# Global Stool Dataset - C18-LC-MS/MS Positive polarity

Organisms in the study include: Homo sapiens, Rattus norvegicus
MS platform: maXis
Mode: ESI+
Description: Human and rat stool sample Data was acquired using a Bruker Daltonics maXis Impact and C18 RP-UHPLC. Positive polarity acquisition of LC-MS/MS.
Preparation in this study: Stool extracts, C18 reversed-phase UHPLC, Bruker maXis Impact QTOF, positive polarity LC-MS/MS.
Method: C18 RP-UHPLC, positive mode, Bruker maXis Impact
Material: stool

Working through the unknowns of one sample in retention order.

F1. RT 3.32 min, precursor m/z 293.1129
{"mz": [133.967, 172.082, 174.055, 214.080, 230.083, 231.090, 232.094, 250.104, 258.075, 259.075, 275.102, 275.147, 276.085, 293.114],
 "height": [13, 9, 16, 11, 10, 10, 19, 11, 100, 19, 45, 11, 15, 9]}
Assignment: C14H17N2O5+; most likely C14H16N2O5 as [M+H]+. No structure assigned.
Peaks:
293.114 = precursor
276.085 = C14H14NO5+ loss of NH3
275.102 = C14H15N2O4+ loss of H2O
258.075 = C14H12NO4+ loss of H2O + NH3
250.104 = C13H16NO4+ loss of HNCO
232.094 = C13H14NO3+ loss of CH3NO2
174.055 = C10H8NO2+ loss of C4H9NO3

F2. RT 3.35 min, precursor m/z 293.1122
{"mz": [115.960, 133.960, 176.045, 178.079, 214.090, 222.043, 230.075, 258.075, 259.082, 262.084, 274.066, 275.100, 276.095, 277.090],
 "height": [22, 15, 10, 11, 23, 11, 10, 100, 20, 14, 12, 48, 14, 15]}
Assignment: Composition C14H17N2O5+; not identified further. This scan alone may not settle the call.
Peaks:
275.100 = C14H15N2O4+ loss of H2O
258.075 = C14H12NO4+ loss of H2O + NH3

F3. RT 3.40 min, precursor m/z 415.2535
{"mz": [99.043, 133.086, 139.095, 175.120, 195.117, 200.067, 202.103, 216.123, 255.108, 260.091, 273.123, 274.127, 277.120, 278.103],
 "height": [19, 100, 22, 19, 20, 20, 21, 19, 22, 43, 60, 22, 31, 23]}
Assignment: Ion formula probably C18H39O10+. This ion alone may not settle the call. Much of the strong signal is not assigned to this ion.
